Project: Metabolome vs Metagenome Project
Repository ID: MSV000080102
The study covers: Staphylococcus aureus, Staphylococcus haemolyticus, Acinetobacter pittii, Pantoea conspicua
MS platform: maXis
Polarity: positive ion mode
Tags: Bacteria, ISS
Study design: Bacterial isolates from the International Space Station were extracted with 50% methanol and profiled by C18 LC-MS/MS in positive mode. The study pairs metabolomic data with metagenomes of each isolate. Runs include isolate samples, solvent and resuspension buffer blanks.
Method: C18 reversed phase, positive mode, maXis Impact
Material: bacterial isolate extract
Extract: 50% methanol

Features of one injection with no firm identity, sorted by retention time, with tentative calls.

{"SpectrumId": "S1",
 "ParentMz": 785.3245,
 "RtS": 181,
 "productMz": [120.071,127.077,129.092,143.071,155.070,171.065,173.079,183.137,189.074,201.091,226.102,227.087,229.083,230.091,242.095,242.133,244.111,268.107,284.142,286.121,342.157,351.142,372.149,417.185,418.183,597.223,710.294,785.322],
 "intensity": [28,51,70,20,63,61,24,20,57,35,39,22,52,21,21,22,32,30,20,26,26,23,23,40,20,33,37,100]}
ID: Mass differences fit C2H5NO2 to 710.294. Small ions: 143.071 C7H11O3+. No formula scored well. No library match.

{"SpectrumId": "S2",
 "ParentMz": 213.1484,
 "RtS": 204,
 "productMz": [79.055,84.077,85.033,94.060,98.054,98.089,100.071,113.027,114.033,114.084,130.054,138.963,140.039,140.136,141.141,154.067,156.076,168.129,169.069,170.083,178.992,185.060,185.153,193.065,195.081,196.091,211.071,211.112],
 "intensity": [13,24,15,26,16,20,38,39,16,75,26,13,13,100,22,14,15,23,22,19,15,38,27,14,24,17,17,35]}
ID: Tentative composition C12H21O3+. Some main peaks are unassigned, so the spectrum may be mixed.

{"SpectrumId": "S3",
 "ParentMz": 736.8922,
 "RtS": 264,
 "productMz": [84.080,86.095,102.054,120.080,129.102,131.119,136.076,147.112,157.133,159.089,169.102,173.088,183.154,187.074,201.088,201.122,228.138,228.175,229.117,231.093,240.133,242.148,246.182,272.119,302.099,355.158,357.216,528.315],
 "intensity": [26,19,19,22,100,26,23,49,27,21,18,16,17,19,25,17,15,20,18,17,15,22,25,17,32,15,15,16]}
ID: Small ions: 169.102 C13H13+, 147.112 C6H15N2O2+, 120.080 C8H10N+, 102.054 C4H8NO2+, 84.080 C5H10N+. Often a marker: 120.080 (phenylalanine immonium), 84.080 (lysine or pipecolate immonium); isomers are possible. No formula scored well. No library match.

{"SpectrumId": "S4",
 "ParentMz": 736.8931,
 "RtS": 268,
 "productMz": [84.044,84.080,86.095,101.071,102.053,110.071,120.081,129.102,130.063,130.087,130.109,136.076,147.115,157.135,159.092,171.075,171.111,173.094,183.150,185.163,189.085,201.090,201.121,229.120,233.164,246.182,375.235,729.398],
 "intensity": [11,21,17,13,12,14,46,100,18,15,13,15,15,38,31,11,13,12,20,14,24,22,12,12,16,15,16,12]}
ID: Small ions: 171.075 C7H11N2O3+, 136.076 C8H10NO+, 130.087 C6H12NO2+, 120.081 C8H10N+, 110.071 C5H8N3+, 101.071 C4H9N2O+, 84.080 C5H10N+, 84.044 C4H6NO+. Often a marker: 136.076 (tyrosine immonium), 120.081 (phenylalanine immonium), 84.080 (lysine or pipecolate immonium); isomers are possible. No formula scored well. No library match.

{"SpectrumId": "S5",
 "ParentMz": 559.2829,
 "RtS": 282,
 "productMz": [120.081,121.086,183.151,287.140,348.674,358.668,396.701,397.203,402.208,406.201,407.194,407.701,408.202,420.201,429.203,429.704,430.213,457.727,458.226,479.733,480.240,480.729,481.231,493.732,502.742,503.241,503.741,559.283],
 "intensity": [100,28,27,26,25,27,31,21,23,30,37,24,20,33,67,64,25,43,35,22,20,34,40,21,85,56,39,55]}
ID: Small ions: 120.081 C8H10N+. Often a marker: 120.081 (phenylalanine immonium); isomers are possible. No formula scored well. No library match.

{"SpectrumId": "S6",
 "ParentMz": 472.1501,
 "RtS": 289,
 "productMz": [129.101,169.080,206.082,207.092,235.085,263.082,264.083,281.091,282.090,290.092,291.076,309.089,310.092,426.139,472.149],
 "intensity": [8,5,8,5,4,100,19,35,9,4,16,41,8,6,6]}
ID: Likely formula C26H21N3O6 ([M+H]+, ion C26H22N3O6+).
Candidates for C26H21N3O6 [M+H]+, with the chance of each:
  O=C(NC(Cc1ccc(O)cc1)C(=O)O)c1cc2c([nH]c3ccccc32)c(-c2ccc(CO)o2)n1 (in silico) (21%)
  something else (79%)
Annotated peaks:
  206.082 C11H12NO3+
  207.092 C14H11N2+
  263.082 C16H11N2O2+
  281.091 C16H13N2O3+
  282.090 C20H12NO+
  290.092 C17H12N3O2+
  291.076 C17H11N2O3+
  472.149 precursor

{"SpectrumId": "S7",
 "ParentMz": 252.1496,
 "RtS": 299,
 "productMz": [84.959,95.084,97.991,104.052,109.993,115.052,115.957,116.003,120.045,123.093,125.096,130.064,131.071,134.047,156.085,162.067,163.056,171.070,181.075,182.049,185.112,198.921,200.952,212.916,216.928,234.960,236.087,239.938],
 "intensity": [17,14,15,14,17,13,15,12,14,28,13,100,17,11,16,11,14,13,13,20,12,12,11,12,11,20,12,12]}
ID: The ion is C16H18N3+. A better scan would help confirm this. Some main peaks are unassigned, so the spectrum may be mixed.

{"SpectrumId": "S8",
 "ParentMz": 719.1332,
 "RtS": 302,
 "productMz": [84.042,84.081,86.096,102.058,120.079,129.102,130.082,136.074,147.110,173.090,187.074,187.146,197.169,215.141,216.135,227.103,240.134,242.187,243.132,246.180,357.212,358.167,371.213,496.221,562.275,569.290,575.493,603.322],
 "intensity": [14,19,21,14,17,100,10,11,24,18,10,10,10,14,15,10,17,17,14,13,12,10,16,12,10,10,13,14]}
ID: Small ions: 86.096 C5H12N+, 84.081 C5H10N+. Often a marker: 86.096 (leucine or isoleucine immonium), 84.081 (lysine or pipecolate immonium); isomers are possible. No formula scored well. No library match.

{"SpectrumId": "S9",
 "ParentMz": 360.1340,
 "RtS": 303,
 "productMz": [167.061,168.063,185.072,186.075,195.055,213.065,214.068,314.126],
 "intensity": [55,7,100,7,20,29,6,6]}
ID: Likely O=C(NC(Cc1ccccc1)C(=O)O)c1nccc2c1[nH]c1ccccc12 (C21H17N3O3, [M+H]+). Class: Carboxylic acids and derivatives.
Candidates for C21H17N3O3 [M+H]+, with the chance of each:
  O=C(NC(Cc1ccccc1)C(=O)O)c1nccc2c1[nH]c1ccccc12 (71%)
  O=C(NC(Cc1ccccc1)C(=O)O)c1cc2c(cn1)[nH]c1ccccc12 (6%)
  something else (23%)
Annotated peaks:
  167.061 C11H7N2+ from *c1nccc2c1[nH]c1ccccc12
  185.072 C11H9N2O+
  195.055 C12H7N2O+ from *C(=O)c1nccc2c1[nH]c1ccccc12
  213.065 C12H9N2O2+
  314.126 C20H16N3O+ (loss of CH2O2)

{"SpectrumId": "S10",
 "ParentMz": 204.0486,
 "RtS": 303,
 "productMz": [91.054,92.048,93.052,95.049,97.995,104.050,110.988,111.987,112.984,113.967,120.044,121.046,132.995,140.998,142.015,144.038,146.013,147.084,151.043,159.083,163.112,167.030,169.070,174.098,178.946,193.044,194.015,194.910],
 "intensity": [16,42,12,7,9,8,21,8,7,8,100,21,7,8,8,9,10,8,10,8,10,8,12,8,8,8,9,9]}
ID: The ion is C11H10NOS+. A better scan would help confirm this.
Annotated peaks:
  91.054 C7H7+
  92.048 C6H6N+
  95.049 C6H7O+
  120.044 C7H6NO+ (loss of C4H4S)

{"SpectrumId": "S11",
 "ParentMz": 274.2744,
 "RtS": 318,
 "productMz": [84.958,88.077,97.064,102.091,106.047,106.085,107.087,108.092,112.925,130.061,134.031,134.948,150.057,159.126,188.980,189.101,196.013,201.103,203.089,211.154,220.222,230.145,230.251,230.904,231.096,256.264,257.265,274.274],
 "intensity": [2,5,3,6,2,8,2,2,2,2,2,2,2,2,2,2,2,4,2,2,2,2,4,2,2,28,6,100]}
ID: The ion is C16H36NO2+.
Candidates, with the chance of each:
  Palmitic acid, CCCCCCCCCCCCCCCC(=O)O as [M+NH4]+ (25%)
  Lauryldiethanolamine, CCCCCCCCCCCCN(CCO)CCO as [M+H]+ (13%)
  something else (62%)
Annotated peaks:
  88.077 C4H10NO+
  97.064 C6H9O+
  102.091 C5H12NO+
  256.264 C16H34NO+ (loss of H2O)
  274.274 precursor

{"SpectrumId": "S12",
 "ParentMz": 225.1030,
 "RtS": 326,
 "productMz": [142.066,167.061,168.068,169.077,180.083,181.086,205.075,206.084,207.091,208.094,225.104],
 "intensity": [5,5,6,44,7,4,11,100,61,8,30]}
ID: The ion is C14H13N2O+. A better scan would help confirm this.
Annotated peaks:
  206.084 C14H10N2+•
  207.091 C14H11N2+ (loss of H2O)
  225.104 precursor

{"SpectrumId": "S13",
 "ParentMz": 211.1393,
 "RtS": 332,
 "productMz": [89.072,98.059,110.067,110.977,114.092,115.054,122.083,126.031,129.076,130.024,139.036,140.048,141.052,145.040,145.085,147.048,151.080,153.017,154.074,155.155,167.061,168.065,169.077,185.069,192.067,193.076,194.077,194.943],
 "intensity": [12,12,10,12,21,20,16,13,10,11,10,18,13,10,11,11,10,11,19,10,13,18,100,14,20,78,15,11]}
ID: No formula scored well. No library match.

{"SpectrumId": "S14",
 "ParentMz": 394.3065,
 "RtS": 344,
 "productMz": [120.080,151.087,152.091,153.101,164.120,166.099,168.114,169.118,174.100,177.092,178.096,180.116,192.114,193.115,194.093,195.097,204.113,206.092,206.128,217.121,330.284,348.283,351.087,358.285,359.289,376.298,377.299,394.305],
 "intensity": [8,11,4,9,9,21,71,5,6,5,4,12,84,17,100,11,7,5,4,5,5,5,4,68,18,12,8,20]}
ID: Tentative composition C22H40N3O3+.
Annotated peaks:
  120.080 C8H10N+
  151.087 C8H11N2O+
  166.099 C10H14O2+•
  168.114 C8H14N3O+
  177.092 C11H13O2+
  192.114 C12H16O2+•
  194.093 C9H12N3O2+
  204.113 C11H14N3O+
  206.092 C10H12N3O2+
  206.128 C11H16N3O+
  358.285 C22H36N3O+ (loss of 2 H2O)
  394.305 precursor

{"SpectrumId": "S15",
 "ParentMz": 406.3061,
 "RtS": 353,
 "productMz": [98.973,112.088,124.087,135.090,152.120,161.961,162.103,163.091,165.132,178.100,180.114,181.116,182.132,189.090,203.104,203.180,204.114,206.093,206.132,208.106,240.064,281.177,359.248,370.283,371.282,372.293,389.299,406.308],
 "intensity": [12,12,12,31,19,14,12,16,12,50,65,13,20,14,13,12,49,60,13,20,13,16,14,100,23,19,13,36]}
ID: Mass differences fit 2 H2O to 370.283. Ranked ion formulas (unconfirmed): C23H40N3O3+ (score 0.17, explains 56%). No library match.

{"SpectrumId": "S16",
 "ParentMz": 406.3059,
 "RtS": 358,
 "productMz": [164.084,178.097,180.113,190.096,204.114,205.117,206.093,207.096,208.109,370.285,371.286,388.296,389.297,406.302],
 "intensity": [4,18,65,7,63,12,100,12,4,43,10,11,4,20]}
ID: Mass differences fit H2O to 388.296, 2 H2O to 370.285. Ranked ion formulas (unconfirmed): C23H40N3O3+ (score 0.87, explains 65%); C21H45NO4P+ (score 0.11, explains 58%). The first would be C23H39N3O3 as [M+H]+. Assuming C23H40N3O3+: peaks explained: 388.296 C23H38N3O2+, 370.285 C23H36N3O+, 208.109 C10H14N3O2+, 190.096 C10H12N3O+, 180.113 C9H14N3O+, 178.097 C9H12N3O+. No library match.

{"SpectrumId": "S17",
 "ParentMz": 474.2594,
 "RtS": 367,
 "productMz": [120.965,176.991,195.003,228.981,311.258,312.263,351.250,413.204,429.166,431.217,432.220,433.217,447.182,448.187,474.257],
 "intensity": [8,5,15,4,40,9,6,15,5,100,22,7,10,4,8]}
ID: A weak lead: LPE 16:1, C21H42NO7P, [M+Na]+.
Annotated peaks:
  195.003 C3H9NaO6P+
  311.258 C19H35O3+
  351.250 C19H36NaO4+
  413.204 C19H35NaO6P+ (loss of C2H7NO)
  431.217 C19H37NaO7P+ (loss of C2H5N)
  474.257 precursor

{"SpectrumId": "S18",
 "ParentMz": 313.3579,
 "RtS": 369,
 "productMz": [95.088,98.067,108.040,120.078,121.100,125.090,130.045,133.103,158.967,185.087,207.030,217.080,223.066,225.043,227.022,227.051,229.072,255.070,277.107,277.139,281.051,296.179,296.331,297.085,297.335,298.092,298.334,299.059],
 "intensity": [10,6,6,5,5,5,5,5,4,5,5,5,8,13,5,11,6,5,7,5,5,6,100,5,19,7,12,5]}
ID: Tentative composition C20H45N2+. Class: Organonitrogen compounds.
Annotated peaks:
  296.331 C20H42N+ (loss of NH3)

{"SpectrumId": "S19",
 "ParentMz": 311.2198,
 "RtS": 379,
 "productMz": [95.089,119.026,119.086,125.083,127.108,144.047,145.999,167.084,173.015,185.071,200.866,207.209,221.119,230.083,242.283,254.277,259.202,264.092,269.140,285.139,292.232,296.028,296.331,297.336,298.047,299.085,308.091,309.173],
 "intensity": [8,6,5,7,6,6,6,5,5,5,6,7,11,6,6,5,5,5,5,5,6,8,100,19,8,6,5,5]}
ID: No formula scored well. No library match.
